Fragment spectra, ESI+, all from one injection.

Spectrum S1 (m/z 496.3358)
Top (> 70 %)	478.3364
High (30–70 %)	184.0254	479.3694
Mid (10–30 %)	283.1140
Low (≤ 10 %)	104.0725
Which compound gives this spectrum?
Ion formula C24H51NO7P+; adduct and structure open. A better scan would help confirm this. Some main peaks are unassigned, so the spectrum may be mixed. RT 20.0 min.

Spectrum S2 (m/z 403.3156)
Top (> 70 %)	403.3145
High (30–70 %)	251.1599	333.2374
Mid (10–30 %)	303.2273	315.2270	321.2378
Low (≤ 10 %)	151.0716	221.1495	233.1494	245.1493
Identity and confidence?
Tentative formulas, best first: C24H44NaO3+ (88% of fragment height). RT 19.3 min.

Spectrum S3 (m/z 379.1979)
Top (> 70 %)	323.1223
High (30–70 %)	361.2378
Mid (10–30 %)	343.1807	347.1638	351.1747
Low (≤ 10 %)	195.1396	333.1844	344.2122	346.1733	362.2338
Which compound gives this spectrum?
Best ion formula, uncertain: C20H33ClNaO3+. Another ion of the same compound would help confirm this. Some main peaks are unassigned, so the spectrum may be mixed. RT 19.0 min.

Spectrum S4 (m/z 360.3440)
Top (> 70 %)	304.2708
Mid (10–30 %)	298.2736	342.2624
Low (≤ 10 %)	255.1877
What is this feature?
Best ion formula, uncertain: C21H46NO3+. A better scan would help confirm this. Some main peaks are unassigned, so the spectrum may be mixed. RT 19.8 min.

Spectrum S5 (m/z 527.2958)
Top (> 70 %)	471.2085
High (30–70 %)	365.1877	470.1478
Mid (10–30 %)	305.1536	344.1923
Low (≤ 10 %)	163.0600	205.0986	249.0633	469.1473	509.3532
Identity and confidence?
Best ion formula, uncertain: C31H43O7+. A better scan would help confirm this. Some main peaks are unassigned, so the spectrum may be mixed. RT 19.3 min.

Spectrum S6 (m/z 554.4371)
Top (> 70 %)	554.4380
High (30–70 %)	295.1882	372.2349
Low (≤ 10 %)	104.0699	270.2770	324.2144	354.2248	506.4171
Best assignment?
Best ion formula, uncertain: C32H60NO6+. A better scan would help confirm this. RT 20.2 min.
Assigned peaks: m/z 104.0699 C4H10NO2+ | m/z 270.2770 C17H36NO+ | m/z 295.1882 C17H27O4+ | m/z 324.2144 C18H30NO4+ | m/z 354.2248 C19H32NO5+ | m/z 372.2349 C19H34NO6+ | m/z 506.4171 C31H56NO4+ loss of CH4O2 | m/z 554.4380 precursor

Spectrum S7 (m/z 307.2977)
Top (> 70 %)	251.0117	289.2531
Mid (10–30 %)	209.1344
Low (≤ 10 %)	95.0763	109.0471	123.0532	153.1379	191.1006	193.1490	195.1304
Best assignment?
Ion formula C21H39O+; adduct and structure open. A better scan would help confirm this. Some main peaks are unassigned, so the spectrum may be mixed. RT 18.9 min.

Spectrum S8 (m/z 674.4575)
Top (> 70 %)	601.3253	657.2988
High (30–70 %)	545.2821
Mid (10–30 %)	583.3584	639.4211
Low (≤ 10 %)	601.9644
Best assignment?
Best ion formula, uncertain: C39H64NO8+. A better scan would help confirm this. Some main peaks are unassigned, so the spectrum may be mixed. RT 19.3 min.

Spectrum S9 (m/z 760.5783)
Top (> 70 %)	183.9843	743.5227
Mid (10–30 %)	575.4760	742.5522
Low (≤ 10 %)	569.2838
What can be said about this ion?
Best ion formula, uncertain: C42H83NO8P+. A better scan would help confirm this. Some main peaks are unassigned, so the spectrum may be mixed. RT 19.1 min.

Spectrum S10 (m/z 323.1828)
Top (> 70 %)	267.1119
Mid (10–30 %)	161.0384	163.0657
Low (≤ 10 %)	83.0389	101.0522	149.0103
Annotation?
Best ion formula, uncertain: C18H27O5+. A better scan would help confirm this. Some main peaks are unassigned, so the spectrum may be mixed. RT 19.4 min.

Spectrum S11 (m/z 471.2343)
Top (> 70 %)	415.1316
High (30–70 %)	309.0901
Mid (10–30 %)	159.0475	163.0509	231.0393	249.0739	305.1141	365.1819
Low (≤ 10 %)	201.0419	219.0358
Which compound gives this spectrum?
Ion formula C27H35O7+; adduct and structure open. A better scan would help confirm this. Some main peaks are unassigned, so the spectrum may be mixed. RT 19.4 min.

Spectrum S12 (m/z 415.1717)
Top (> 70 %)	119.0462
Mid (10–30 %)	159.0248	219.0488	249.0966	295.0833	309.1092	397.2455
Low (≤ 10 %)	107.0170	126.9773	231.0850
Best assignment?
Ion formula C23H27O7+; adduct and structure open. A better scan would help confirm this. Some main peaks are unassigned, so the spectrum may be mixed. RT 19.6 min.

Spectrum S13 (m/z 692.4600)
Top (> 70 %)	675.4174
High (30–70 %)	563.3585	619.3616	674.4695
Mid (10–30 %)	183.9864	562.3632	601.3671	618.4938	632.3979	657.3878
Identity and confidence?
Best ion formula, uncertain: C41H62N3O6+. A better scan would help confirm this. Some main peaks are unassigned, so the spectrum may be mixed. RT 19.9 min.

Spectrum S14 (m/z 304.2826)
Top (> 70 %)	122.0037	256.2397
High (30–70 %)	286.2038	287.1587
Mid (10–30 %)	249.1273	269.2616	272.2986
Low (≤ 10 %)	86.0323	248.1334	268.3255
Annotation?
Best ion formula, uncertain: C17H38NO3+. A better scan would help confirm this. RT 20.1 min.

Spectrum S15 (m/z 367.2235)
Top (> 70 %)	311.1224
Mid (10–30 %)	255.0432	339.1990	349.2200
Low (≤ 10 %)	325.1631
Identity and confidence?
Best ion formula, uncertain: C24H31O3+. Another ion of the same compound would help confirm this. Some main peaks are unassigned, so the spectrum may be mixed. RT 20.0 min.

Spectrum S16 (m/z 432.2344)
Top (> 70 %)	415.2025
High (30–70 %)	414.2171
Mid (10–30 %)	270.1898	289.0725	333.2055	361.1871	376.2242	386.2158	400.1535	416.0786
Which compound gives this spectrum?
Best ion formula, uncertain: C24H34NO6+. A better scan would help confirm this. RT 19.4 min.

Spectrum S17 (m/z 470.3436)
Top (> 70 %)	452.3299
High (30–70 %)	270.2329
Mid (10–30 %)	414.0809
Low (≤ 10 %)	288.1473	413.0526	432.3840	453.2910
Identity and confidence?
Best ion formula, uncertain: C26H48NO6+. RT 19.8 min.

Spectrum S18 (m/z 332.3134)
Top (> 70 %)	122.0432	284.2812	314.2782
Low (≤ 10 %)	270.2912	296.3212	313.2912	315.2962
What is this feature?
Best ion formula, uncertain: C19H42NO3+. A better scan would help confirm this. RT 19.5 min.

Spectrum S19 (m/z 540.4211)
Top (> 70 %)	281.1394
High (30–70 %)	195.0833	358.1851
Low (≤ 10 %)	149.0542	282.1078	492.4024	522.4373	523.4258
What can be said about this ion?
Best ion formula, uncertain: C31H58NO6+. A better scan would help confirm this. RT 20.1 min.

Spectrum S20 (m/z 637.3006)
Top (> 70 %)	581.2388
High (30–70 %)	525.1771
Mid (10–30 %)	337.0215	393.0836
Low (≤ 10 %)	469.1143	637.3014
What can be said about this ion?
[M+H]+ of C33H50O8P2; best candidate, uncertain: CC(C)(C)c1ccc(OP2(=O)OCC3(CO2)COP(=O)(Oc2ccc(C(C)(C)C)cc2C(C)(C)C)OC3)c(C(C)(C)C)c1. A better scan would help confirm this. RT 20.0 min.
Assigned peaks: m/z 337.0215 C11H15O8P2+ | m/z 393.0836 C15H23O8P2+ | m/z 469.1143 C21H27O8P2+ | m/z 525.1771 C25H35O8P2+ | m/z 581.2388 C29H43O8P2+ loss of C4H8 | m/z 637.3014 precursor
Structure candidates for C33H50O8P2 [M+H]+, most likely first: 60% CC(C)(C)c1ccc(OP2(=O)OCC3(CO2)COP(=O)(Oc2ccc(C(C)(C)C)cc2C(C)(C)C)OC3)c(C(C)(C)C)c1 | 40% none of these

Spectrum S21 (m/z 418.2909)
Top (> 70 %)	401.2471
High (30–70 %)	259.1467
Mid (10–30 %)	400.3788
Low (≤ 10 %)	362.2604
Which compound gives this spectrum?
Best ion formula, uncertain: C25H40NO4+. A better scan would help confirm this. Some main peaks are unassigned, so the spectrum may be mixed. RT 19.9 min.

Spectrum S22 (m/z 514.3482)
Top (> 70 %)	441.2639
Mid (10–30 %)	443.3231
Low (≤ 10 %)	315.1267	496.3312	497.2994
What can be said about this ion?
Best ion formula, uncertain: C31H48NO5+. A better scan would help confirm this. RT 20.7 min.

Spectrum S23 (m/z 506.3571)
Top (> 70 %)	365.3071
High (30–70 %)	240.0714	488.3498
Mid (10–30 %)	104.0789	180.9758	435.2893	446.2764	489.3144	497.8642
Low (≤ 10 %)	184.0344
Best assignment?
Ion formula C26H53NO6P+; adduct and structure open. A better scan would help confirm this. RT 19.6 min.

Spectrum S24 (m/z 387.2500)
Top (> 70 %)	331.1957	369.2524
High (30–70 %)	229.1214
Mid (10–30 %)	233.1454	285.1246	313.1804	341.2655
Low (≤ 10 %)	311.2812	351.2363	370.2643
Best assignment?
Best ion formula, uncertain: C24H35O4+. A better scan would help confirm this. Some main peaks are unassigned, so the spectrum may be mixed. RT 18.9 min.

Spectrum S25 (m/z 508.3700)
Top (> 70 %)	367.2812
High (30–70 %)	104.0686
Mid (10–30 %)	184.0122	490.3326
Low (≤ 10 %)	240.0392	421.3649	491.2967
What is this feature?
Best ion formula, uncertain: C26H55NO6P+. A better scan would help confirm this. RT 19.7 min.

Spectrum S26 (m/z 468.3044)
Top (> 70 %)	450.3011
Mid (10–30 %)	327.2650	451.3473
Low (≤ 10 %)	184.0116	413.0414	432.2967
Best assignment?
Best ion formula, uncertain: C22H47NO7P+. A better scan would help confirm this. RT 20.3 min.

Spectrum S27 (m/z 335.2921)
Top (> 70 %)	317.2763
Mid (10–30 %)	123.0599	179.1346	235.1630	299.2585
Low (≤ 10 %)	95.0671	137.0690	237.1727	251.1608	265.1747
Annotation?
Best ion formula, uncertain: C22H39O2+. A better scan would help confirm this. Some main peaks are unassigned, so the spectrum may be mixed. RT 18.8 min.

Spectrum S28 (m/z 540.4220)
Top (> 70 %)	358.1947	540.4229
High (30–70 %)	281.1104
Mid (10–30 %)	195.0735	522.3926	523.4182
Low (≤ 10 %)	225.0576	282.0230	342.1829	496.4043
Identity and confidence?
Best ion formula, uncertain: C31H58NO6+. A better scan would help confirm this. RT 19.1 min.

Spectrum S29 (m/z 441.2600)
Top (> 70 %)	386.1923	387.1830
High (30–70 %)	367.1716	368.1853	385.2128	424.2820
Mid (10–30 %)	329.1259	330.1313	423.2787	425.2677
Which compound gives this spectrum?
Ion formula C27H37O5+; adduct and structure open. A better scan would help confirm this. Some main peaks are unassigned, so the spectrum may be mixed. RT 20.5 min.

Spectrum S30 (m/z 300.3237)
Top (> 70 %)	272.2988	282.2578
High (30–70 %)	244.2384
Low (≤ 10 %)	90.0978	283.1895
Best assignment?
Ion formula C19H42NO+; adduct and structure open. A better scan would help confirm this. RT 20.1 min.

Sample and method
Source: Homo sapiens
Mass spectrometer: LTQ Orbitrap Velos
Study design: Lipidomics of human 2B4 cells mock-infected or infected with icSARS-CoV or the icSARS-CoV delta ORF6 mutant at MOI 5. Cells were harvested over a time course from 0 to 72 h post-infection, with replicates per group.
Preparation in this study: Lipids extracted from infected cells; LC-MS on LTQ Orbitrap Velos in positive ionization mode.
Sample: treatment: icSARS-CoV delta ORF6 mutant infection; time: 0 h post-infection; dose: MOI 5; method: lipidomics, positive ionization, LTQ Orbitrap Velos; material: cells; strain: 2B4
Study: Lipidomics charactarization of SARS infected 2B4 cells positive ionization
